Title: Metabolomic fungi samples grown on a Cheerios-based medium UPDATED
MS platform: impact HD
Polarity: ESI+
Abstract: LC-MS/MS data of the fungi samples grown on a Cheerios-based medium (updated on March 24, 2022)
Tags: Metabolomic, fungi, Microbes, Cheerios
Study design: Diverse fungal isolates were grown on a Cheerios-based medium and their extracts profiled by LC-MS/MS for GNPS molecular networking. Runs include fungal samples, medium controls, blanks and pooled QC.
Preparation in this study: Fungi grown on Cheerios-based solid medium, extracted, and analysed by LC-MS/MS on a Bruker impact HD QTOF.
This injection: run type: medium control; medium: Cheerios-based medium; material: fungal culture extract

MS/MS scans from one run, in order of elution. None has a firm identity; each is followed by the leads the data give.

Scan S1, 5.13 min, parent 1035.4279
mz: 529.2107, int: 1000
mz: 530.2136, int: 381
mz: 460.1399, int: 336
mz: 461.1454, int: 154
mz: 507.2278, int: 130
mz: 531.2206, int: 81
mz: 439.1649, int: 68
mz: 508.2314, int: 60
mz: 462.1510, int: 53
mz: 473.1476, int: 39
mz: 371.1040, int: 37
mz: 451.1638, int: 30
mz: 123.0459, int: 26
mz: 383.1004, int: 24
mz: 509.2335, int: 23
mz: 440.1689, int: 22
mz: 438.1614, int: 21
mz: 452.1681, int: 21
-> Ion formula probably C64H60N4NaO8+. A better scan would help confirm this. Some main peaks are unassigned, so the spectrum may be mixed.

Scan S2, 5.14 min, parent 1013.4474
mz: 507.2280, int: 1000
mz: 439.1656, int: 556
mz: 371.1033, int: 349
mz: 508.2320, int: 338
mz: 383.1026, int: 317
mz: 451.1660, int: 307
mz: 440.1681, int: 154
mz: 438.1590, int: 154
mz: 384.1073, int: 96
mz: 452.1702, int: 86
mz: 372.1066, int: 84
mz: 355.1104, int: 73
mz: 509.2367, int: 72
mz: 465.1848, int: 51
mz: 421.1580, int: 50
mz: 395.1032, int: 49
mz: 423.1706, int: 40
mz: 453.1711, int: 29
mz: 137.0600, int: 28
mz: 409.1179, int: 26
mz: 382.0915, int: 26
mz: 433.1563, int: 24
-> Ion formula probably C64H61N4O8+. A better scan would help confirm this.

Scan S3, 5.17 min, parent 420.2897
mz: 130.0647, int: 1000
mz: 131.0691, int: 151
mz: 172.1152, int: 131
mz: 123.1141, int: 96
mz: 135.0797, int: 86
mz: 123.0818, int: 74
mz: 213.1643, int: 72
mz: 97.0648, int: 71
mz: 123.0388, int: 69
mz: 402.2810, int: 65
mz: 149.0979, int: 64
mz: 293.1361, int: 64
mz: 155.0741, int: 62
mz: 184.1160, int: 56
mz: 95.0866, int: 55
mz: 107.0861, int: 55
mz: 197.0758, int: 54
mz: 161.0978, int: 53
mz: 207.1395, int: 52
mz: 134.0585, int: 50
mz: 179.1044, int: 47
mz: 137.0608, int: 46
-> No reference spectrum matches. Tentative formulas, best first: C20H42N3O4S+, score 0.27. Small ions: 149.0979 C10H13O+, 123.0818 C8H11O+, 95.0866 C7H11+.

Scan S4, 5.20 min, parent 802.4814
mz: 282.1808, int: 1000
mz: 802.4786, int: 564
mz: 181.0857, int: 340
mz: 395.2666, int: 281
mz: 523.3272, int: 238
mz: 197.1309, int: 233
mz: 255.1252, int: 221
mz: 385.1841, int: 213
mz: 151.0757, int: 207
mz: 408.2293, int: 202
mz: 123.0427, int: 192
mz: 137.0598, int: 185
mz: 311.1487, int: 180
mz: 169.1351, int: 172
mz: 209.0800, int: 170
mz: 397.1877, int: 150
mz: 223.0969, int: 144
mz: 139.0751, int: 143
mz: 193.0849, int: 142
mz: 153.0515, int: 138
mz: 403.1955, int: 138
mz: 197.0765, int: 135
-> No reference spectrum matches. Formula: undetermined. Small ions: 169.1351 C9H17N2O+.

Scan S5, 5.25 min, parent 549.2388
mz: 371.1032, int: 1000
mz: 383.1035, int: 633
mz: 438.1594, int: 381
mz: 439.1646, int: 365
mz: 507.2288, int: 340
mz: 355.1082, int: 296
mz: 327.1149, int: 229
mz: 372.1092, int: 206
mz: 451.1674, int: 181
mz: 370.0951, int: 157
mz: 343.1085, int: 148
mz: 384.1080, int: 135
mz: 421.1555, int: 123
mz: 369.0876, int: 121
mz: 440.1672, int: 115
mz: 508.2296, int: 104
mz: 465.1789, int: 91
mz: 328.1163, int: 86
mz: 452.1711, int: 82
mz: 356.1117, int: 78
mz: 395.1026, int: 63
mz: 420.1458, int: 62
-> Ion formula probably C34H33N2O5+. Another ion of the same compound would help confirm this.

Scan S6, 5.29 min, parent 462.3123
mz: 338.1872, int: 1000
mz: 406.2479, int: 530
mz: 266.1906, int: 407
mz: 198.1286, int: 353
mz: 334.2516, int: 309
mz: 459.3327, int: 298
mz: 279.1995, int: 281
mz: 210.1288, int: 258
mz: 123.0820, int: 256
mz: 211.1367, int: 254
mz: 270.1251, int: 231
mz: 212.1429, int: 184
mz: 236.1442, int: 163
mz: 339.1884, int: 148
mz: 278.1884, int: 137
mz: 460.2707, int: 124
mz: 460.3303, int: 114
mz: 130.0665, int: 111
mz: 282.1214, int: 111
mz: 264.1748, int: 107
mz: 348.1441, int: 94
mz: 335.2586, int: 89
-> Fragments: 338.1872 C20H24N3O2+, 334.2516 C19H32N3O2+, 266.1906 C19H24N+, 198.1286 C14H16N+. Likely echinulin, C=CC(C)(C)c1[nH]c2c(CC=C(C)C)cc(CC=C(C)C)cc2c1CC1N=C(O)C(C)N=C1O (C29H39N3O2, [M+H]+).
Ranked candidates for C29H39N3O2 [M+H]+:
- 0.82 echinulin, C=CC(C)(C)c1[nH]c2c(CC=C(C)C)cc(CC=C(C)C)cc2c1CC1N=C(O)C(C)N=C1O
- 0.04 C=CC(C)(C)c1[nH]c2cc(CC=C(C)C)c(CC=C(C)C)cc2c1CC1NC(=O)C(C)NC1=O
- 0.14 other

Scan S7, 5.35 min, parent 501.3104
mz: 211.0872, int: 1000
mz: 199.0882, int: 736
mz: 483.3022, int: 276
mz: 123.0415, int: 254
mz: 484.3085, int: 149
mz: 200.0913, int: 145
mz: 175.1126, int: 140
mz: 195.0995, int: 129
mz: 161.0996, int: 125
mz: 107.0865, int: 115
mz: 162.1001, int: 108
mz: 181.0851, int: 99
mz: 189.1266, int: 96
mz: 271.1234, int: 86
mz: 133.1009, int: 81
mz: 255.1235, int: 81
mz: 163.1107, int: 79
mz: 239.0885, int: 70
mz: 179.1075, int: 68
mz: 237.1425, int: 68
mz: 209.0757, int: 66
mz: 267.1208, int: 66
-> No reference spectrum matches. Formula: undetermined. Precursor loses H2O to 483.3022. Small ions: 107.0865 C8H11+.

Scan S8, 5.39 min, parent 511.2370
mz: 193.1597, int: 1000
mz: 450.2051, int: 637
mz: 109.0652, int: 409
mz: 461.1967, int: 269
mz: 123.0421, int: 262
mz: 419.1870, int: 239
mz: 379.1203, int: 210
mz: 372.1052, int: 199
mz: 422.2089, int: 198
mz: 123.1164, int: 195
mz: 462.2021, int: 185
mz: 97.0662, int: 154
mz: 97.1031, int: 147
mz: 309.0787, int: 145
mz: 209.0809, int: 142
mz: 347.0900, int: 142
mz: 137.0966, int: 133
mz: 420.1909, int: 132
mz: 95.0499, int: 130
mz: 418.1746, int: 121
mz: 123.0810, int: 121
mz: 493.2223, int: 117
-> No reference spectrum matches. Formula: undetermined. Small ions: 97.0662 C6H9O+.

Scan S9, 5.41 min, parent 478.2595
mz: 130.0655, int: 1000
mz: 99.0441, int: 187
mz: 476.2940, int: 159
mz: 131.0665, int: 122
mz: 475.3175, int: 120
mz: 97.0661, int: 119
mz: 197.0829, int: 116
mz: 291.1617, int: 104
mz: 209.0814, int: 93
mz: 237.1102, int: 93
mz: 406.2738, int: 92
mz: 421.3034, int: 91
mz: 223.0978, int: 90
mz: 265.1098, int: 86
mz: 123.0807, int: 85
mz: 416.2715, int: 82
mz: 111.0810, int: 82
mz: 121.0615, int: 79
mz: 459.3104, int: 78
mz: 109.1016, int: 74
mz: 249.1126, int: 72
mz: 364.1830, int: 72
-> Fragment formulas: 130.0655 C9H8N+, 99.0441 C5H7O2+, 97.0661 C6H9O+. Ion formula probably C29H36NO5+.
Ranked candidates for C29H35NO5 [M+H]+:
- 0.44 1'-O-Acetylpaxilline, CC(=O)OC(C)(C)C1OC2CCC3(C)C(O)(CCC4Cc5c([nH]c6ccccc56)C43C)C2=CC1=O
- 0.56 other

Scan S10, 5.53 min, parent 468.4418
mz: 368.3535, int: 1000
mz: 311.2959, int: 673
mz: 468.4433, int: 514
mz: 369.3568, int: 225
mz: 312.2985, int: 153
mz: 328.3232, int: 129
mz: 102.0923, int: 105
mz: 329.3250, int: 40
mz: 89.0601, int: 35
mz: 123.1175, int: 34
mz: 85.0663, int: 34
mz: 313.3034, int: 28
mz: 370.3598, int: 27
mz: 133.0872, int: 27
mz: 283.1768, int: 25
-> Fragment formulas: 368.3535 C23H46NO2+, 328.3232 C20H42NO2+, 311.2959 C20H39O2+, 102.0923 C5H12NO+. Tentatively CCCCCCCCCCCCCCCCCC(=O)OCCN1C(C)(C)CC(O)CC1(C)C or a related isomer (C29H57NO3, [M+H]+). Likely class: Fatty Acyls.
Ranked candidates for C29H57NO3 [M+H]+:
- 0.62 CCCCCCCCCCCCCCCCCC(=O)OCCN1C(C)(C)CC(O)CC1(C)C
- 0.38 other

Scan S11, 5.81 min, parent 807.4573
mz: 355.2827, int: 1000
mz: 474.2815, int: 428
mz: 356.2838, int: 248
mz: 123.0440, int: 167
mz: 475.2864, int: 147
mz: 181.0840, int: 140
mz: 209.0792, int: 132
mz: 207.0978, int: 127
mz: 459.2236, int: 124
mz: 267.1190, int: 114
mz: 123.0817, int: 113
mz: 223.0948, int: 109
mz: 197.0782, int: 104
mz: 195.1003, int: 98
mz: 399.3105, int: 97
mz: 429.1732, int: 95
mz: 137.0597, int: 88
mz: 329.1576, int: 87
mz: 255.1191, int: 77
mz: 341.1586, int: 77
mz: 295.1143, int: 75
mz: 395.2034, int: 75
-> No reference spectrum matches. Formula: undetermined. Small ions: 123.0817 C8H11O+.

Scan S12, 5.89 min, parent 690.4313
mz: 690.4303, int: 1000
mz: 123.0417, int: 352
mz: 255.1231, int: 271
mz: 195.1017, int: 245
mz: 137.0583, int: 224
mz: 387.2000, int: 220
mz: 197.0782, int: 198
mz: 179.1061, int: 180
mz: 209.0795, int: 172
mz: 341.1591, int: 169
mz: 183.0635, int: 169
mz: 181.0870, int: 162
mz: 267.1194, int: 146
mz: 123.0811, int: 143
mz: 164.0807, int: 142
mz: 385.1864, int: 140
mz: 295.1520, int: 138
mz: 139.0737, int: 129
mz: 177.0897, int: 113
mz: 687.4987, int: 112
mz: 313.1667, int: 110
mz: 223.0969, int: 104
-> Tentatively Enniatin A1, CCC(C)C1C(=O)OC(C(C)C)C(=O)N(C)C(C(C)CC)C(=O)OC(C(C)C)C(=O)N(C)C(C(C)C)C(=O)OC(C(C)C)C(=O)N1C or a related isomer (C35H61N3O9, [M+Na]+). Another ion of the same compound would help confirm this.

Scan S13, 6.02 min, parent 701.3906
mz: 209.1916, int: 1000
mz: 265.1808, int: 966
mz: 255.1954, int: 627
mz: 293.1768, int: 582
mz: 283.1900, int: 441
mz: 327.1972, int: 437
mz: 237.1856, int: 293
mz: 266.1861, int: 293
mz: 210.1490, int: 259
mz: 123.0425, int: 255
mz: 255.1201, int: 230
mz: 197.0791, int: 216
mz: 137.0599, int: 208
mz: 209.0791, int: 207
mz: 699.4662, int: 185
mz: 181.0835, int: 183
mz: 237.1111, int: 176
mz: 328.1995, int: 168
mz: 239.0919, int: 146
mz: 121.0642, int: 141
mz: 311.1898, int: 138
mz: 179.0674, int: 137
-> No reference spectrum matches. Tentative formulas, best first: C38H52F3N4O5+, score 0.24.

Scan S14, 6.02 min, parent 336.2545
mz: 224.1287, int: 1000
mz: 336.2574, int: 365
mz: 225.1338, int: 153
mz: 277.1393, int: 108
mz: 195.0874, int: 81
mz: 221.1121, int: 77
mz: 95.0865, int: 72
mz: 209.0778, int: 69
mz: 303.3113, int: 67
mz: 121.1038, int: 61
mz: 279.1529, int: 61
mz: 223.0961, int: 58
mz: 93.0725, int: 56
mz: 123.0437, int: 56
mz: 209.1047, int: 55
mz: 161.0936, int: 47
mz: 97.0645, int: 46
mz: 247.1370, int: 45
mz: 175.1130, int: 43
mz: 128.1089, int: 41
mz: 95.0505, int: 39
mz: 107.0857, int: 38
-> Peaks explained: 224.1287 C12H18NO3+, 175.1130 C12H15O+, 97.0645 C6H9O+, 95.0865 C7H11+. Likely formula C20H33NO3 ([M+H]+, ion C20H34NO3+).

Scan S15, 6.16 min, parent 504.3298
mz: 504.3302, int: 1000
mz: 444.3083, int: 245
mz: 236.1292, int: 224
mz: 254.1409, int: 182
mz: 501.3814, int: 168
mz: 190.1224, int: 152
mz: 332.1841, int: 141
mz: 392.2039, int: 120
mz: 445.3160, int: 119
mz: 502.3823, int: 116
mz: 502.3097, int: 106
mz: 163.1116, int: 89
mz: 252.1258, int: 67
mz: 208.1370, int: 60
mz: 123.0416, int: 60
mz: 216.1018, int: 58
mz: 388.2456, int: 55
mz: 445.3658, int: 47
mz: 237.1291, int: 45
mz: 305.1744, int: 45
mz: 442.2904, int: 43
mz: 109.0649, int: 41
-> Fragments: 444.3083 C25H43NNaO4+, 254.1409 C13H20NO4+, 236.1292 C13H18NO3+. Ion formula probably C27H47NNaO6+.

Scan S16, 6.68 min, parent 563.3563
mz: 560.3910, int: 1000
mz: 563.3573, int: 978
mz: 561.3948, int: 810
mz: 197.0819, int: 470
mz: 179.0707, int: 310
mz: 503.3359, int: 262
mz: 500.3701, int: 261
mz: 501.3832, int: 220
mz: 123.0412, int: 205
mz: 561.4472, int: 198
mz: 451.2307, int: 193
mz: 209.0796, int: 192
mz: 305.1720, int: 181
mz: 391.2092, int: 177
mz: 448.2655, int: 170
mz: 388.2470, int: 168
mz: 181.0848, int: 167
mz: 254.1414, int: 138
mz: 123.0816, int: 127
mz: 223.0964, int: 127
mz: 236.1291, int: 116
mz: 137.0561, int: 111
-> Main product ions: 451.2307 C22H36NaO8+, 391.2092 C20H32NaO6+, 305.1720 C16H26NaO4+, 181.0848 C8H14NaO3+, 179.0707 C10H11O3+, 123.0816 C8H11O+. Ion formula probably C30H52NaO8+.

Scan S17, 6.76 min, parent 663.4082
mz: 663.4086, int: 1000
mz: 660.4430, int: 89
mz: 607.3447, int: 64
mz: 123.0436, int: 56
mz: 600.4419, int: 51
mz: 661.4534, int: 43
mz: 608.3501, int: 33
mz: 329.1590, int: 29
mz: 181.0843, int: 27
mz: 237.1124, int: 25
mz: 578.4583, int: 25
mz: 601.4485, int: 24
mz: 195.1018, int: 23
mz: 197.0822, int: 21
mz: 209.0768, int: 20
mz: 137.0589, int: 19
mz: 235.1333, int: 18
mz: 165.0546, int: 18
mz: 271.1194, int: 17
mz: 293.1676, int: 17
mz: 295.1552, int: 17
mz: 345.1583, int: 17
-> Likely formula C35H60O10 ([M+Na]+, ion C35H60NaO10+). A better scan would help confirm this.

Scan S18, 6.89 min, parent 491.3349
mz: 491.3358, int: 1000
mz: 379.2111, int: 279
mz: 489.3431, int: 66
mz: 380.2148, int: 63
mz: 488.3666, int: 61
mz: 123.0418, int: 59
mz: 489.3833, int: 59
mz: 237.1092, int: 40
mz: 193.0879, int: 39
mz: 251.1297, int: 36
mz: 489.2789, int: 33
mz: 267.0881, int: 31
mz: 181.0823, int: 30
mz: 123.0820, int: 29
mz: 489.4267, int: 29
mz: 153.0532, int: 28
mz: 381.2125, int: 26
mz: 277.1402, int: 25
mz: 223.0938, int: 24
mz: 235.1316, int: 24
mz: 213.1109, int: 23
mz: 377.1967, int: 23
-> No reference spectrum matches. Formula: undetermined. Small ions: 123.0820 C8H11O+.

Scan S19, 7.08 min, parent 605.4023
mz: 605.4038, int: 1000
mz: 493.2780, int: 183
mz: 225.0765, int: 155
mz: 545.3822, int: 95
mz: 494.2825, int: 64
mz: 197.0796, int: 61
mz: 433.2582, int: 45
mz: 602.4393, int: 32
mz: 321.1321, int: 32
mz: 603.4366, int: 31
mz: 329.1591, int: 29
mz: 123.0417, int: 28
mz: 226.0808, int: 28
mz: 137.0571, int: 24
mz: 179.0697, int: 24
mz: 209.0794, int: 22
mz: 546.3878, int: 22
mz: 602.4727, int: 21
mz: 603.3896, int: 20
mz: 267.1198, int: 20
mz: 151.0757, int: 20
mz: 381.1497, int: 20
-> Fragments: 545.3822 C31H54NaO6+, 493.2780 C25H42NaO8+, 433.2582 C23H38NaO6+, 321.1321 C15H22NaO6+, 225.0765 C11H13O5+, 179.0697 C8H12NaO3+. Ion formula probably C33H58NaO8+.

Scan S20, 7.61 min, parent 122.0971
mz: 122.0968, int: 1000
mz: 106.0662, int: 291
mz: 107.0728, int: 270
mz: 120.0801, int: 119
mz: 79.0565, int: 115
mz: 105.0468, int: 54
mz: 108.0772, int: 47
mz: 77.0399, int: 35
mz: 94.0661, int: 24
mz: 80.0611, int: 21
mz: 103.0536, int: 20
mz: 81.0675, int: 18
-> Likely formula C8H11N ([M+H]+, ion C8H12N+). A better scan would help confirm this.
Ranked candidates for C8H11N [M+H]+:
- 0.17 2,4,6-Trimethylpyridine, Cc1cc(C)nc(C)c1
- 0.03 3,5-Xylidine, Cc1cc(C)cc(N)c1
- 0.03 2,3-Xylidine, Cc1cccc(N)c1C
- 0.03 2,4-Dimethylaniline, Cc1ccc(N)c(C)c1
- 0.74 other

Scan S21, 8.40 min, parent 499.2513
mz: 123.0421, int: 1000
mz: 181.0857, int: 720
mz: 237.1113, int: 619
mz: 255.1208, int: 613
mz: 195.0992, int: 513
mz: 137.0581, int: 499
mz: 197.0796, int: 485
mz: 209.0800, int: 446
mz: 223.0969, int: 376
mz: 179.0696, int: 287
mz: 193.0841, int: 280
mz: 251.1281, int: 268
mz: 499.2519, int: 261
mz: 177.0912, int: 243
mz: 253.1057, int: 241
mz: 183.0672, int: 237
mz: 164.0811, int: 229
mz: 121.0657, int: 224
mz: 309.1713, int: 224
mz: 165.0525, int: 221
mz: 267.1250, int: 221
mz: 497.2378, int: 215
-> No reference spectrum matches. Tentative formulas, best first: C23H40NaO10+, score 0.10.

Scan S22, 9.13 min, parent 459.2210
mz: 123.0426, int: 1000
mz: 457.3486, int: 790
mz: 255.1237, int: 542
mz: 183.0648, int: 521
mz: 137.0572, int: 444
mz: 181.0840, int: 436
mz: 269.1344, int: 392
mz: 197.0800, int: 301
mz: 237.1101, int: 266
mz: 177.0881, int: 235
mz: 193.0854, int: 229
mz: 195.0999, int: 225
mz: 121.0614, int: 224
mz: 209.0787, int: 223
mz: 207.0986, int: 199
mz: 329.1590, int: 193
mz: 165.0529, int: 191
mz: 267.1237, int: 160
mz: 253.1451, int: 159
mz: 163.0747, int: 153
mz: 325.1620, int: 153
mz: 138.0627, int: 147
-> Probably not a sample metabolite as such: magnesium adduct ion, MgC16H38N3O8Cl+.
